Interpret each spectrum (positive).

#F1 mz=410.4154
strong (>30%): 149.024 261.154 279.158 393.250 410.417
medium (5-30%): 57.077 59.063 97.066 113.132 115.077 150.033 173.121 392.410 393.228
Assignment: Fragments with one fitting formula: 115.077 C6H11O2+, 113.132 C8H17+, 97.066 C6H9O+. It comes off at 5.5 min.

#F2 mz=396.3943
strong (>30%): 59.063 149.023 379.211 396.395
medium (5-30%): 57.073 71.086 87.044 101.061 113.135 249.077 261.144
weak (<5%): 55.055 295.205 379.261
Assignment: Fragments with one fitting formula: 101.061 C5H9O2+, 87.044 C4H7O2+, 71.086 C5H11+. It comes off at 5.3 min.

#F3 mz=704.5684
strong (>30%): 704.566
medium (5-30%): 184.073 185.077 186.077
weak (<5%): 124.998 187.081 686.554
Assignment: Best ion formula, uncertain: C38H79N3O6P+. This ion alone may not settle the call. Estimated probability 0.51. It comes off at 5.4 min.
Annotated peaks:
- 124.998 C4HN2O3+
- 704.566 C38H79N3O6P+ precursor

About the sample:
Source: Homo sapiens
Study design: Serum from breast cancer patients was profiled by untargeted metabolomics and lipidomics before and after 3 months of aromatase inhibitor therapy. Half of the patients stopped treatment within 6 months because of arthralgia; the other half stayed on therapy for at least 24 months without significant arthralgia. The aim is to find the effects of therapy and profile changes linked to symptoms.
Material: serum
Treatment: aromatase inhibitor therapy
Time: 3 months
Method: positive mode
Clinical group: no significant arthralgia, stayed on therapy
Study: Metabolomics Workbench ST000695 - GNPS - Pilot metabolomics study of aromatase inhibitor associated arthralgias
